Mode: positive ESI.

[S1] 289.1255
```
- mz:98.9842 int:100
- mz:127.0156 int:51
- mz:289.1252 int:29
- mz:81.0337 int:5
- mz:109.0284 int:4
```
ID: Small ions: 81.0337 C5H5O+. Formula candidates: C11H22NaO7+ 0.50. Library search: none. Retention time: 5.3 min.

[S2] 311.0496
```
- mz:311.0496 int:100 precursor
- mz:203.0527 int:22 C6H12NaO6+
- mz:161.0710 int:14
- mz:293.1125 int:8
- mz:148.9973 int:5 C2H7NaO4P+
- mz:265.0082 int:5 C6H11NaO8P+ (C2H6O lost)
- mz:257.0927 int:5
- mz:293.0399 int:3 C8H15NaO8P+ (H2O lost)
- mz:166.0862 int:3
- mz:245.0919 int:3
- mz:201.1018 int:3
- mz:275.1011 int:2
- mz:283.0186 int:1 C6H13NaO9P+ (C2H4 lost)
```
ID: Best ion formula, uncertain: C8H17NaO9P+. Another ion of the same compound would help confirm this. Estimated probability 0.69. Retention time: 5.1 min.

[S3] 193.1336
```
- mz:105.0335 int:100 C7H5O+ (C4H12N2 lost)
- mz:176.1071 int:74 C11H14NO+ (NH3 lost)
- mz:72.0811 int:20 C4H10N+
- mz:193.1336 int:14 precursor
- mz:120.9954 int:10
- mz:134.0600 int:7 C8H8NO+ (C3H9N lost)
- mz:95.0492 int:4
- mz:87.0265 int:3
- mz:147.0473 int:3
- mz:110.0363 int:3
```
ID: Tentatively Aminobutyl benzamide, NCCCCNC(=O)c1ccccc1 (C11H16N2O, [M+H]+). Estimated probability 0.67. Retention time: 5.2 min.
Possible structures for C11H16N2O [M+H]+ (probability): Aminobutyl benzamide, NCCCCNC(=O)c1ccccc1 0.67 | something else 0.33

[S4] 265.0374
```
- mz:81.0337 int:100 C5H5O+
- mz:109.0285 int:19 C6H5O2+
- mz:265.0376 int:14 precursor
- mz:103.0390 int:8 C4H7O3+
- mz:191.0009 int:7 C6H7O5S+ (C3H6O2 lost)
- mz:183.0652 int:6 C9H11O4+ (H2O3S lost)
- mz:209.0116 int:4 C6H9O6S+ (C3H4O lost)
```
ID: Best ion formula, uncertain: C9H13O7S+. Estimated probability 0.66. Retention time: 5.1 min.

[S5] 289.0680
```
- mz:98.9842 int:100 H4O4P+
- mz:127.0155 int:53 C2H8O4P+
- mz:289.0684 int:11 precursor
- mz:81.0337 int:6 C5H5O+
- mz:109.0285 int:4 C6H5O2+
```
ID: C8H18O9P+; most likely C8H17O9P as [M+H]+. No structure assigned. Estimated probability 0.77. Retention time: 5.2 min.
Possible structures for C8H17O9P [M+H]+ (probability): ethyl (2,3,4,5,6-pentahydroxycyclohexyl) hydrogen phosphate, CCOP(=O)(O)OC1C(O)C(O)C(O)C(O)C1O 0.46 | something else 0.54

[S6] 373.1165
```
- mz:211.0636 int:100 C7H15O5S+
- mz:193.0531 int:34 C7H13O4S+
- mz:120.9955 int:27 C3H5O3S+
- mz:105.0369 int:25 C4H9OS+
- mz:164.9846 int:15 C4H5O5S+
- mz:198.9690 int:8
- mz:147.0476 int:7 C6H11O2S+
- mz:87.0264 int:7 C4H7S+
- mz:93.0005 int:6 C2H5O2S+
- mz:121.0317 int:5 C4H9O2S+
- mz:123.0475 int:5 C4H11O2S+
- mz:233.0111 int:5
- mz:298.9509 int:4
- mz:262.9301 int:4
- mz:206.9953 int:4
- mz:89.0235 int:4
- mz:132.9588 int:4
- mz:200.9839 int:3
```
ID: C13H25O10S+; most likely C13H24O10S as [M+H]+. No structure assigned. A better scan would help confirm this. Estimated probability 0.72. Retention time: 5.1 min.

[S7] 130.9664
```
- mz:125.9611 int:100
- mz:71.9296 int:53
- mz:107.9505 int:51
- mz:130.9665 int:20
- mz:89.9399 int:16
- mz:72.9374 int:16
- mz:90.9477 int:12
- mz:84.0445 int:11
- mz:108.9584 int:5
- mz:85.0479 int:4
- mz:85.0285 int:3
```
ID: Reads as inorganic or metal-containing ion. Estimated probability 0.80. Retention time: 5.2 min.

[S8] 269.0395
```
- mz:269.0397 int:100 precursor
- mz:176.9925 int:74 C3H7NaO5P+ (C3H8O3 lost)
- mz:195.0031 int:18 C3H9NaO6P+ (C3H6O2 lost)
- mz:115.0367 int:8 C3H8NaO3+
- mz:206.1177 int:5
- mz:251.0290 int:5 C6H13NaO7P+ (H2O lost)
- mz:136.0619 int:3
- mz:207.1212 int:3
```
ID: Tentatively glycero-3-phospho-(1'-glycerol), O=P(O)(OCC(O)CO)OCC(O)CO (C6H15O8P, [M+Na]+). Estimated probability 0.51. Retention time: 5.0 min.
Possible structures for C6H15O8P [M+Na]+ (probability): glycero-3-phospho-(1'-glycerol), O=P(O)(OCC(O)CO)OCC(O)CO 0.51 | bis(1,3-dihydroxypropan-2-yl) hydrogen phosphate, O=P(O)(OC(CO)CO)OC(CO)CO 0.07 | O=P(O)(OCC(O)CO)OC(CO)CO 0.04 | something else 0.38

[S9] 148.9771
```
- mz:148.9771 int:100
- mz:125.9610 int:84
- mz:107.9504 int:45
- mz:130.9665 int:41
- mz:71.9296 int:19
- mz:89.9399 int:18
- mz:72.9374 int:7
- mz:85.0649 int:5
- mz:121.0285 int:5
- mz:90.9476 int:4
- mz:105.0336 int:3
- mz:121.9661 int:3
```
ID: Reads as iron adduct ion (FeC2H7NO3+). Estimated probability 0.97. Retention time: 5.0 min.

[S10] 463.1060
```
- mz:463.1062 int:100 precursor
- mz:243.0476 int:27 C8H12NaO7+
- mz:389.0699 int:13 C13H18NaO12+ (C3H6O2 lost)
- mz:299.0731 int:6 C11H16NaO8+
- mz:445.0938 int:5 C16H22NaO13+ (H2O lost)
- mz:226.0451 int:4
- mz:225.0376 int:2 C8H10NaO6+
- mz:403.0852 int:1
- mz:371.0595 int:1
```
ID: Best ion formula, uncertain: C16H24NaO14+. Estimated probability 0.81. Retention time: 5.3 min.

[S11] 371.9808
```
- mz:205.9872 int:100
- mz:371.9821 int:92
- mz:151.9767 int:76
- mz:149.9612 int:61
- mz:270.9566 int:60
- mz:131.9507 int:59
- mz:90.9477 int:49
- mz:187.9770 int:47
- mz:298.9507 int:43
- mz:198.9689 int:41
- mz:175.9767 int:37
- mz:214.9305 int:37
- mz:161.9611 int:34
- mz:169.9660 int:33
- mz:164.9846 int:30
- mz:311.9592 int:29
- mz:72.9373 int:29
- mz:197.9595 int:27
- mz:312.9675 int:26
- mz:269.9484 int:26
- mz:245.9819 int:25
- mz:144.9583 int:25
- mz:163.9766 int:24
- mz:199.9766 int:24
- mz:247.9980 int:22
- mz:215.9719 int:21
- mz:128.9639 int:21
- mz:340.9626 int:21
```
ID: Reads as inorganic or metal-containing ion. Estimated probability 0.80. Retention time: 5.2 min.

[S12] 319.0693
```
- mz:93.0547 int:100 C3H9O3+
- mz:75.0443 int:54 C3H7O2+
- mz:191.0009 int:43 C6H7O5S+
- mz:109.0285 int:42 C6H5O2+
- mz:127.0390 int:33 C6H7O3+
- mz:110.0363 int:24 C6H6O2+•
- mz:81.0337 int:17 C5H5O+
- mz:85.0285 int:15 C4H5O2+
- mz:99.0441 int:14 C5H7O2+
- mz:97.0285 int:10 C5H5O2+
- mz:273.0945 int:6
- mz:209.0116 int:6 C6H9O6S+
- mz:265.0384 int:4 C9H13O7S+ (3 H2O lost)
- mz:157.0477 int:4
```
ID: [M+H]+ of C9H18O10S; a weak lead is O=S(=O)(O)CC1OC(OCC(O)CO)C(O)C(O)C1O or something close to it. Likely class: Glycerolipids. Estimated probability 0.53. Retention time: 5.1 min.
Possible structures for C9H18O10S [M+H]+ (probability): O=S(=O)(O)CC1OC(OCC(O)CO)C(O)C(O)C1O 0.53 | O=S(=O)(O)CC1OC(OC(CO)CO)C(O)C(O)C1O 0.14 | something else 0.33

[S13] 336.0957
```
- mz:93.0547 int:100 C3H9O3+
- mz:75.0443 int:36 C3H7O2+
- mz:191.0010 int:35 C6H7O5S+
- mz:109.0285 int:29 C6H5O2+
- mz:127.0391 int:28 C6H7O3+
- mz:209.0117 int:14 C6H9O6S+
- mz:174.0223 int:13 C6H8NO3S+
- mz:110.0365 int:12 C6H6O2+•
- mz:99.0441 int:10 C5H7O2+
- mz:85.0284 int:10 C4H5O2+
- mz:265.0371 int:9 C9H13O7S+ (H9NO3 lost)
- mz:81.0337 int:8 C5H5O+
- mz:156.0116 int:8 C6H6NO2S+
- mz:110.0812 int:6
- mz:97.0285 int:6 C5H5O2+
- mz:319.0696 int:3
- mz:227.0222 int:3
- mz:226.0384 int:3
```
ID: [M+NH4]+ of C9H18O10S; a weak lead is O=S(=O)(O)CC1OC(OCC(O)CO)C(O)C(O)C1O or something close to it. Likely class: Glycerolipids. Estimated probability 0.68. Retention time: 5.0 min.
Possible structures for C9H18O10S [M+NH4]+ (probability): O=S(=O)(O)CC1OC(OCC(O)CO)C(O)C(O)C1O 0.68 | O=S(=O)(O)CC1OC(OC(CO)CO)C(O)C(O)C1O 0.09 | something else 0.23

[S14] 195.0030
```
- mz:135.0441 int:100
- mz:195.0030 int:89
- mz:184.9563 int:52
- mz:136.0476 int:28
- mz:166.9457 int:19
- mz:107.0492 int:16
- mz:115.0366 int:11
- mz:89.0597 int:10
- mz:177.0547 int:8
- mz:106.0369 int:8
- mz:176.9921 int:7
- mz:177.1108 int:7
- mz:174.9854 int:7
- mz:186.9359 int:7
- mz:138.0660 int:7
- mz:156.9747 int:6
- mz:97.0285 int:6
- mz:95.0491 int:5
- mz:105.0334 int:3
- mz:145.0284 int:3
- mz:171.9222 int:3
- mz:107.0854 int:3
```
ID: Reads as calcium adduct ion (CaC7H9NOS+). Estimated probability 0.55. Retention time: 4.9 min.

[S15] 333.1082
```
- mz:230.0449 int:100 C12H8NO4+
- mz:304.0810 int:73 C15H14NO6+ (CH3N lost)
- mz:184.0394 int:17 C11H6NO2+
- mz:286.0708 int:14 C15H12NO5+ (CH5NO lost)
- mz:186.0551 int:11 C11H8NO2+
- mz:214.0500 int:10 C12H8NO3+
- mz:240.0655 int:6 C14H10NO3+ (C2H7NO3 lost)
- mz:171.0630 int:5
- mz:128.0706 int:4
- mz:212.0703 int:3
```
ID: C16H17N2O6+; most likely C16H16N2O6 as [M+H]+. No structure assigned. Estimated probability 0.75. Retention time: 5.0 min.
Possible structures for C16H16N2O6 [M+H]+ (probability): Desidustat, O=C(O)CNC(=O)c1c(O)c2ccccc2n(OCC2CC2)c1=O 0.15 | O=C(O)CCC1(C(=O)O)NC(C(=O)O)Cc2c1[nH]c1ccccc21 0.04 | something else 0.81

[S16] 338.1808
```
- mz:93.0547 int:100 C3H9O3+
- mz:75.0443 int:48 C3H7O2+
- mz:113.0598 int:34 C6H9O2+
- mz:131.0702 int:32 C6H11O3+
- mz:109.0287 int:30 C6H5O2+
- mz:192.9953 int:29
- mz:127.0392 int:29 C6H7O3+
- mz:275.9751 int:18
- mz:85.0285 int:15 C4H5O2+
- mz:81.0338 int:13 C5H5O+
- mz:124.0394 int:12
- mz:234.9898 int:12
- mz:267.0351 int:7
- mz:211.0075 int:6
- mz:99.0442 int:6 C5H7O2+
- mz:94.0582 int:6
- mz:97.0286 int:6 C5H5O2+
- mz:191.0000 int:5
- mz:110.0363 int:5
- mz:169.9664 int:5
- mz:95.0588 int:5
- mz:176.1285 int:5 C8H18NO3+
- mz:178.8077 int:4
- mz:217.9697 int:4
- mz:110.0811 int:4
- mz:71.9296 int:4
- mz:175.9591 int:4
- mz:193.9701 int:4
```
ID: Best ion formula, uncertain: C14H28NO8+. Estimated probability 0.53. Retention time: 5.2 min.

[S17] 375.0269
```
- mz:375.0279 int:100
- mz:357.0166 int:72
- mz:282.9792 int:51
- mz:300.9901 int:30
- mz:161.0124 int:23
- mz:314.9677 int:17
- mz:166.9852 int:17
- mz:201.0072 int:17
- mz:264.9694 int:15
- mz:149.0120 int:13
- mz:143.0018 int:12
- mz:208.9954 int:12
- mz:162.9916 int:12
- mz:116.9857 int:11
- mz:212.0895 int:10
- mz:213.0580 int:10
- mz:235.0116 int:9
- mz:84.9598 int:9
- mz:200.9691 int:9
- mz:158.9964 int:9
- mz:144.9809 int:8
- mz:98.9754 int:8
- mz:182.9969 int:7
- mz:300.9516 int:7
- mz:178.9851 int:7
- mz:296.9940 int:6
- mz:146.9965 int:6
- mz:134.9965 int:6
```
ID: Reads as metal adduct ion. Estimated probability 0.81. Retention time: 5.2 min.

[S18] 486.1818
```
- mz:203.0551 int:100 C8H11O6+
- mz:387.0915 int:68 C16H19O11+ (C2H13NO3 lost)
- mz:405.1038 int:63 C16H21O12+ (C2H11NO2 lost)
- mz:129.0182 int:41 C5H5O4+
- mz:157.0131 int:37 C6H5O5+
- mz:101.0237 int:33 C4H5O3+
- mz:157.0497 int:30 C7H9O4+
- mz:185.0447 int:20 C8H9O5+
- mz:175.0603 int:20 C7H11O5+
- mz:129.0548 int:20 C6H9O3+
- mz:111.0077 int:18 C5H3O3+
- mz:423.1141 int:16 C16H23O13+ (C2H9NO lost)
- mz:221.0653 int:16 C8H13O7+
- mz:486.1816 int:9 precursor
- mz:175.0244 int:9 C6H7O6+
- mz:85.0287 int:8 C4H5O2+
- mz:349.0772 int:7
- mz:147.0295 int:5 C5H7O5+
- mz:219.2648 int:5
- mz:119.0342 int:4 C4H7O4+
- mz:73.0289 int:4 C3H5O2+
- mz:369.0843 int:4
- mz:222.8589 int:4
- mz:76.0052 int:4
```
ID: C18H32NO14+; most likely C18H28O14 as [M+NH4]+. No structure assigned. Estimated probability 0.86. Retention time: 5.2 min.

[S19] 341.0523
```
- mz:115.0366 int:100 C3H8NaO3+
- mz:341.0503 int:32 precursor
- mz:230.9936 int:28
- mz:249.0042 int:19 C6H10NaO7S+ (C3H8O3 lost)
- mz:149.0212 int:13
- mz:212.9831 int:7
- mz:179.0343 int:4 C9H7O4+
- mz:281.0182 int:4
- mz:133.0351 int:4
- mz:175.0455 int:3
- mz:201.0609 int:3
- mz:185.0292 int:3
```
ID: [M+Na]+ of C9H18O10S; probably O=S(=O)(O)CC1OC(OCC(O)CO)C(O)C(O)C1O or a near isomer. Likely class: Glycerolipids. Estimated probability 0.70. Retention time: 5.3 min.
Possible structures for C9H18O10S [M+Na]+ (probability): O=S(=O)(O)CC1OC(OCC(O)CO)C(O)C(O)C1O 0.70 | O=S(=O)(O)CC1OC(OC(CO)CO)C(O)C(O)C1O 0.13 | something else 0.17

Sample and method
Species: Solanum lycopersicum
Acquired on: Q Exactive
This injection: extract: methanol-water (1:1); time: 2 days post planting; method: Scherzo column, positive ESI, Q Exactive; material: Seedling
Study: Tomato Endophyte Positive Mode
Tags: Tomato, Endophyte
